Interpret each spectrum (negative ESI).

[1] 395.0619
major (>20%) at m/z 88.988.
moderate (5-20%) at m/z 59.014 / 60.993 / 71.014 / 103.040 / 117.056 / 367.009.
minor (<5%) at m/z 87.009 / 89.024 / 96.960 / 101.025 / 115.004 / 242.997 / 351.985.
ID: Low-mass fragments fit 117.056 C5H9O3-, 103.040 C4H7O3-, 71.014 C3H3O2-, 59.014 C2H3O2-. CE 27.5.

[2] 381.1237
major (>20%) at m/z 78.959 [O3P-].
moderate (5-20%) at m/z 381.123 [C15H27O7P2- precursor].
minor (<5%) at m/z 158.926.
ID: Likely farnesyl diphosphate, CC(C)=CCCC(C)=CCCC(C)=CCOP(=O)(O)OP(=O)(O)O or a close isomer (C15H28O7P2, [M-H]-). Class: Prenol lipids. (p = 0.80). CE 27.5.
Candidates for C15H28O7P2 [M-H]-, with the chance of each: farnesyl diphosphate, CC(C)=CCCC(C)=CCCC(C)=CCOP(=O)(O)OP(=O)(O)O: 0.37 | C=C(C)CCCC(C)=CCCC(C)=CCOP(=O)(O)OP(=O)(O)O: 0.07 | nerolidyl diphosphate, C=CC(C)(CCC=C(C)CCC=C(C)C)OP(=O)(O)OP(=O)(O)O: 0.05 | CC(C)=CCC(C)=CCCCC(C)=CCOP(=O)(O)OP(=O)(O)O: 0.04 | something else: 0.47

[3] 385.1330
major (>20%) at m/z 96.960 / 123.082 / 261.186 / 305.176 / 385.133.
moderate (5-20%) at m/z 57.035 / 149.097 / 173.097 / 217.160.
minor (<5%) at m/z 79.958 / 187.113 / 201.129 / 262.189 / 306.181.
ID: Losses from the precursor: SO3 to 305.176. Candidate ion formulas, none certain: C18H25O7S- (score 0.79, explains 88%). If right, neutral C18H26O7S, [M-H]-. Assuming C18H25O7S-: assigned ions: 305.176 C18H25O4-, 261.186 C17H25O2-, 217.160 C15H21O-, 201.129 C14H17O-, 187.113 C13H15O-, 173.097 C12H13O-, 149.097 C10H13O-, 123.082 C8H11O-, 96.960 HO4S-, 57.035 C3H5O-. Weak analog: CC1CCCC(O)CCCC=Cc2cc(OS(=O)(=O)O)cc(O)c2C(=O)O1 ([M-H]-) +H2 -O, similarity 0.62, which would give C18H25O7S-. CE 27.5.

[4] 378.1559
major (>20%) at m/z 61.988 / 81.035 [C5H5O-] / 125.025 [C6H5O3-] / 335.222 / 335.259.
moderate (5-20%) at m/z 57.034 [C3H5O-] / 83.014 [C4H3O2-] / 164.048 [C9H8O3-•] / 165.019 [C8H5O4-] / 167.036 [C8H7O4-] / 168.039 / 317.211 / 318.178 / 334.247.
ID: Ion formula probably C19H24NO7-. (p = 0.60). CE 27.5.

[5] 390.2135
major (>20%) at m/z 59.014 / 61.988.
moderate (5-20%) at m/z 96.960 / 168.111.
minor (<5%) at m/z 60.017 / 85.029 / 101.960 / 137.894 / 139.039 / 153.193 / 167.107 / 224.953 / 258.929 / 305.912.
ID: Low-mass fragments fit 59.014 C2H3O2-. Candidate ion formulas, none certain: C18H32NO8- (score 0.80, explains 45%). CE 27.5.

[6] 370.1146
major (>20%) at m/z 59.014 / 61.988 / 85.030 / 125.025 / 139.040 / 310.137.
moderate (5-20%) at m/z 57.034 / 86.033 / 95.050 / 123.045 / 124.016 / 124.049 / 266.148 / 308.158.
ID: Low-mass fragments fit 139.040 C7H7O3-, 125.025 C6H5O3-, 123.045 C7H7O2-, 95.050 C6H7O-, 85.030 C4H5O2-, 59.014 C2H3O2-, 57.034 C3H5O-. CE 27.5.

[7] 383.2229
major (>20%) at m/z 383.223 [C24H31O4- precursor].
moderate (5-20%) at m/z 81.035 [C5H5O-] / 125.025 [C6H5O3-] / 339.233 [C23H31O2-].
minor (<5%) at m/z 57.035 [C3H5O-] / 65.003 [C4HO-] / 95.014 [C5H3O2-] / 124.017 [C6H4O3-•] / 135.045 [C8H7O2-] / 151.004 / 152.012 [C7H4O4-•] / 166.028 [C8H6O4-•] / 179.035 [C9H7O4-] / 340.236.
ID: [M-H]- of C24H32O4; a weak lead is CCC=CCC=CCC=CCC=CCCCCC(=O)c1c(O)cc(O)cc1O or something close to it. Class: Organooxygen compounds. (p = 0.50). CE 27.5.

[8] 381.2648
major (>20%) at m/z 78.959 / 337.275 [C21H37O3-] / 381.265 [C22H37O5- precursor].
moderate (5-20%) at m/z 57.035 [C3H5O-] / 59.014 [C2H3O2-] / 139.040 [C7H7O3-] / 141.129 [C9H17O-] / 338.278.
minor (<5%) at m/z 83.050 [C5H7O-] / 165.129 [C11H17O-] / 169.124 [C10H17O2-] / 171.139 [C10H19O2-] / 277.254 [C19H33O-] / 295.263.
ID: C22H37O5-; most likely C22H38O5 as [M-H]-. No structure assigned. (p = 0.96). CE 27.5.

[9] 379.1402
major (>20%) at m/z 59.014 [C2H3O2-] / 71.014 [C3H3O2-] / 89.024 [C3H5O3-] / 101.024 [C4H5O3-] / 149.045 [C5H9O5-] / 301.072 [C16H13O6-] / 316.095 / 331.119 [C18H19O6-].
moderate (5-20%) at m/z 73.029 [C3H5O2-] / 99.009 [C4H3O3-] / 113.025 [C5H5O3-] / 243.030 / 302.075 / 332.122.
ID: C19H23O8-; most likely C19H24O8 as [M-H]-. No structure assigned. (p = 0.81). CE 27.5.

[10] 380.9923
major (>20%) at m/z 151.004 / 178.999 / 301.035 [C15H9O7-].
moderate (5-20%) at m/z 65.003 [C4HO-] / 96.960 [HO4S-] / 107.014 / 121.030 [C7H5O2-] / 145.030 [C9H5O2-] / 302.039 / 380.992 [C15H9O10S- precursor].
minor (<5%) at m/z 63.024 / 83.014 / 169.014 / 273.042.
ID: [M-H]- of C15H10O10S; a weak lead is quercetin 3'-sulfate, O=c1c(O)c(-c2ccc(O)c(OS(=O)(=O)O)c2)oc2cc(O)cc(O)c12 or something close to it. Class: Flavonoids. (p = 0.52). CE 27.5.
Candidates for C15H10O10S [M-H]-, with the chance of each: Quercetin 3-O-sulfate, O=c1c(OS(=O)(=O)O)c(-c2ccc(O)c(O)c2)oc2cc(O)cc(O)c12: 0.30 | quercetin 3'-sulfate, O=c1c(O)c(-c2ccc(O)c(OS(=O)(=O)O)c2)oc2cc(O)cc(O)c12: 0.19 | O=c1c(O)c(-c2ccc(OS(=O)(=O)O)c(O)c2)oc2cc(O)cc(O)c12: 0.11 | something else: 0.40

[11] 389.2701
major (>20%) at m/z 81.035 [C5H5O-] / 345.280 [C23H37O2-] / 389.270 [C24H37O4- precursor].
moderate (5-20%) at m/z 125.025 [C6H5O3-] / 305.249 [C20H33O2-] / 346.283.
minor (<5%) at m/z 57.035 [C3H5O-] / 59.014 [C2H3O2-] / 65.003 [C4HO-] / 83.014 [C4H3O2-] / 107.014 / 122.038 [C7H6O2-•] / 151.004 / 303.270 [C21H35O-].
ID: [M-H]- of C24H38O4; a weak lead is 1-(2,4,6-trihydroxyphenyl)octadec-13-en-1-one, CCCCC=CCCCCCCCCCCCC(=O)c1c(O)cc(O)cc1O or something close to it. Class: Organooxygen compounds. (p = 0.53). CE 27.5.
Candidates for C24H38O4 [M-H]-, with the chance of each: 1-(2,4,6-trihydroxyphenyl)octadec-13-en-1-one, CCCCC=CCCCCCCCCCCCC(=O)c1c(O)cc(O)cc1O: 0.53 | something else: 0.47

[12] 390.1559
major (>20%) at m/z 61.988 / 327.160.
moderate (5-20%) at m/z 59.014 [C2H3O2-] / 70.099 / 70.103 / 85.030 [C4H5O2-] / 113.024 [C5H5O3-] / 125.025 [C6H5O3-] / 141.019 [C6H5O4-] / 166.026 / 328.162 / 330.216 / 346.250 / 349.202.
ID: Ion formula probably C20H24NO7-. (p = 0.58). CE 27.5.

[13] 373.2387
major (>20%) at m/z 124.017 [C6H4O3-•] / 152.012 [C7H4O4-•] / 373.238 [C23H33O4- precursor].
moderate (5-20%) at m/z 139.040 [C7H7O3-] / 166.027 [C8H6O4-•] / 179.035 [C9H7O4-] / 301.145 [C18H21O4-].
minor (<5%) at m/z 95.014 [C5H3O2-] / 123.009 / 151.003 / 165.019 [C8H5O4-] / 193.051 [C10H9O4-] / 207.066 [C11H11O4-] / 315.160 [C19H23O4-].
ID: [M-H]- of C23H34O4; a weak lead is (Heptadeca-8,11-dienyl)-3,6-dihydroxy-1,4-benzoquinone, CCCCCC=CCC=CCCCCCCCC1=C(O)C(=O)C=C(O)C1=O or something close to it. (p = 0.68). CE 27.5.
Candidates for C23H34O4 [M-H]-, with the chance of each: (Heptadeca-8,11-dienyl)-3,6-dihydroxy-1,4-benzoquinone, CCCCCC=CCC=CCCCCCCCC1=C(O)C(=O)C=C(O)C1=O: 0.68 | something else: 0.32

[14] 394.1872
major (>20%) at m/z 61.988 / 125.025 [C6H5O3-] / 331.191.
moderate (5-20%) at m/z 57.034 [C3H5O-] / 65.003 [C4HO-] / 85.030 [C4H5O2-] / 87.009 [C3H3O3-] / 123.045 [C7H7O2-] / 295.227.
minor (<5%) at m/z 83.014 / 167.035 / 287.201 / 332.195 / 335.222.
ID: Ion formula probably C20H28NO7-. (p = 0.78). CE 27.5.

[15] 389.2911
major (>20%) at m/z 59.014 [C2H3O2-] / 69.876 / 87.009 [C3H3O3-].
moderate (5-20%) at m/z 62.228 / 174.293 / 217.093.
ID: C21H41O6-; most likely C21H42O6 as [M-H]-. No structure assigned. (p = 0.72). CE 27.5.

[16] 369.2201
major (>20%) at m/z 78.959 [O3P-] / 96.970 [H2O4P-].
moderate (5-20%) at m/z 369.219 [C20H34O4P- precursor].
minor (<5%) at m/z 123.045 / 125.025 / 325.181 / 327.161.
ID: Ion formula probably C20H34O4P-. (p = 0.52). CE 27.5.
Candidates for C20H35O4P [M-H]-, with the chance of each: CC(C)=CCCC(C)=CCCC(C)=CCCC(C)=CCOP(=O)(O)O: 0.26 | something else: 0.74

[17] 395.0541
major (>20%) at m/z 72.993 [C2HO3-] / 299.991 / 315.014 / 349.048 [C17H14ClO6-] / 377.043 [C18H14ClO7-] / 395.054 [C18H16ClO8- precursor].
moderate (5-20%) at m/z 59.014 [C2H3O2-] / 223.077 [C15H11O2-] / 271.053 [C16H12ClO2-] / 287.048 [C16H12ClO3-] / 315.045 / 331.038 [C17H12ClO5-] / 359.033 [C18H12ClO6-] / 378.047.
ID: Ion formula probably C18H16ClO8-. (p = 0.84). CE 27.5.

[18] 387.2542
major (>20%) at m/z 343.264 [C23H35O2-] / 387.254 [C24H35O4- precursor].
moderate (5-20%) at m/z 81.035 [C5H5O-] / 125.025 [C6H5O3-] / 344.267.
minor (<5%) at m/z 57.035 [C3H5O-] / 59.014 / 65.003 / 83.014 [C4H3O2-] / 107.014 / 122.037 / 151.003 / 301.255 / 303.233 [C20H31O2-].
ID: [M-H]- of C24H36O4; a weak lead is 1-(2,4,6-trihydroxyphenyl)octadeca-9,12-dien-1-one, CCCCCC=CCC=CCCCCCCCC(=O)c1c(O)cc(O)cc1O or something close to it. Class: Organooxygen compounds. (p = 0.59). CE 27.5.
Candidates for C24H36O4 [M-H]-, with the chance of each: 1-(2,4,6-trihydroxyphenyl)octadeca-9,12-dien-1-one, CCCCCC=CCC=CCCCCCCCC(=O)c1c(O)cc(O)cc1O: 0.59 | something else: 0.41

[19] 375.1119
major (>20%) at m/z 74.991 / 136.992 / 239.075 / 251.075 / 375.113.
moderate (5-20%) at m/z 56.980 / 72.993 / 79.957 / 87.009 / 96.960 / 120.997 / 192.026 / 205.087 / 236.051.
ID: Candidate ion formulas, none certain: C16H23O8S- (score 0.54, explains 90%). If right, neutral C16H24O8S, [M-H]-. Assuming C16H23O8S-: assigned ions: 251.075 C13H15O3S-, 239.075 C12H15O3S-, 205.087 C12H13O3-, 136.992 C3H5O4S-, 120.997 C3H5O3S-, 96.960 HO4S-, 87.009 C3H3O3-, 74.991 C2H3OS-, 72.993 C2HO3-, 56.980 C2HS-. CE 27.5.

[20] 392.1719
major (>20%) at m/z 61.988 / 329.177.
moderate (5-20%) at m/z 95.050 [C6H7O-] / 139.040 [C7H7O3-] / 234.158 / 350.206.
minor (<5%) at m/z 59.014 [C2H3O2-] / 71.050 [C4H7O-] / 127.078 / 233.155 [C15H21O2-] / 285.185 / 330.178.
ID: Ion formula probably C20H26NO7-. (p = 0.64). CE 27.5.

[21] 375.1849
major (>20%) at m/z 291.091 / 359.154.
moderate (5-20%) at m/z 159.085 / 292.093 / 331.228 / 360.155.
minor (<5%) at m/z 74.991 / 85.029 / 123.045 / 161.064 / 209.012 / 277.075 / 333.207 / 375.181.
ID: Candidate ion formulas, none certain: C18H31O6S- (score 0.10, explains 74%). CE 27.5.

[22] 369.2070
major (>20%) at m/z 369.206 [C23H29O4- precursor].
moderate (5-20%) at m/z 78.959 / 325.217.
minor (<5%) at m/z 96.970 / 109.029 [C6H5O2-] / 111.045 [C6H7O2-] / 137.025 [C7H5O3-] / 138.032 [C7H6O3-•] / 164.047 [C9H8O3-•] / 193.123 [C12H17O2-] / 204.042 [C11H8O4-•] / 205.050 [C11H9O4-] / 231.066 [C13H11O4-] / 301.145 [C18H21O4-].
ID: C23H29O4-; most likely C23H30O4 as [M-H]-. No structure assigned. (p = 0.94). CE 27.5.

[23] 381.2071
major (>20%) at m/z 381.206 [C24H29O4- precursor].
moderate (5-20%) at m/z 96.960 / 337.217 [C23H29O2-].
minor (<5%) at m/z 57.034 [C3H5O-] / 95.050 [C6H7O-] / 123.045 [C7H7O2-] / 131.050 [C9H7O-] / 163.040 [C9H7O3-] / 171.081 [C12H11O-] / 203.035 [C11H7O4-] / 207.139 [C13H19O2-] / 215.071 / 295.206 [C21H27O-] / 338.221.
ID: Ion formula probably C24H29O4-. (p = 0.84). CE 27.5.

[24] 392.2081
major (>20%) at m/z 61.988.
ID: Ion formula probably C21H30NO6-. (p = 0.83). CE 27.5.

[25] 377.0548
major (>20%) at m/z 135.045 [C8H7O2-] / 377.054 [C14H17O10S- precursor].
moderate (5-20%) at m/z 59.014 [C2H3O2-] / 96.960 [HO4S-] / 241.002 [C6H9O8S-].
minor (<5%) at m/z 136.048 / 297.098 [C14H17O7-].
ID: Ion formula probably C14H17O10S-. (p = 0.52). CE 27.5.

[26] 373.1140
major (>20%) at m/z 373.114 [C16H21O10- precursor].
moderate (5-20%) at m/z 123.009 / 125.025 [C6H5O3-] / 139.004 / 151.004 / 168.006 [C7H4O5-•] / 169.014 [C7H5O5-].
minor (<5%) at m/z 59.014 [C2H3O2-] / 71.014 [C3H3O2-] / 85.030 [C4H5O2-] / 101.025 [C4H5O3-] / 107.014 / 111.009 [C5H3O3-] / 140.012 [C6H4O4-•].
ID: [M-H]- of C16H22O10; a weak lead is CC(C)OC1OC(COC(=O)c2cc(O)c(O)c(O)c2)C(O)C(O)C1O or something close to it. Class: Benzene and substituted derivatives. (p = 0.51). CE 27.5.
Candidates for C16H22O10 [M-H]-, with the chance of each: CC(C)OC1OC(COC(=O)c2cc(O)c(O)c(O)c2)C(O)C(O)C1O: 0.15 | CCCOC1OC(COC(=O)c2cc(O)c(O)c(O)c2)C(O)C(O)C1O (in silico): 0.04 | something else: 0.81

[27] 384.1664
major (>20%) at m/z 61.988.
moderate (5-20%) at m/z 125.024 [C6H5O3-].
minor (<5%) at m/z 131.082 / 343.155.
ID: Ion formula probably C18H26NO8-. (p = 0.83). CE 27.5.

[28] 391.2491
major (>20%) at m/z 139.040 [C7H7O3-] / 391.250 [C23H35O5- precursor].
moderate (5-20%) at m/z 61.988 / 95.050 [C6H7O-] / 233.155 [C15H21O2-] / 329.176 [C20H25O4-].
minor (<5%) at m/z 71.050 [C4H7O-] / 97.030 [C5H5O2-] / 122.038 [C7H6O2-•] / 136.053 [C8H8O2-•] / 191.144 [C13H19O-] / 218.131 [C14H18O2-•] / 277.144 [C16H21O4-] / 349.203 [C20H29O5-].
ID: Ion formula probably C23H35O5-. (p = 0.88). CE 27.5.

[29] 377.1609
major (>20%) at m/z 149.025 [C8H5O3-] / 150.032 [C8H6O3-•] / 165.056 [C9H9O3-] / 314.116 [C18H18O5-•] / 329.139 [C19H21O5-].
moderate (5-20%) at m/z 96.960 / 121.030 [C7H5O2-] / 164.048 [C9H8O3-•] / 167.071 [C9H11O3-] / 195.066 [C10H11O4-] / 330.143.
minor (<5%) at m/z 59.014 [C2H3O2-] / 122.037 / 283.098 [C17H15O4-].
ID: Tentatively 4,7,9,9'-Tetrahydroxy-3,3'-dimethoxy-8-O-4'-neolignan, COc1cc(C(O)C(CO)Oc2ccc(CCCO)cc2OC)ccc1O (C20H26O7, [M-H]-). (p = 0.64). CE 27.5.
Candidates for C20H26O7 [M-H]-, with the chance of each: 4,7,9,9'-Tetrahydroxy-3,3'-dimethoxy-8-O-4'-neolignan, COc1cc(C(O)C(CO)Oc2ccc(CCCO)cc2OC)ccc1O: 0.64 | COc1cc(CCCO)ccc1Oc1cc(C(O)CCO)cc(OC)c1O: 0.03 | something else: 0.33

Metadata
Organism listed for the study: Syzygium hancei
Mass spectrometer: Q Exactive
Dataset: Reference metabolome of Syzygium hancei, several tissues, redundant spectra removed
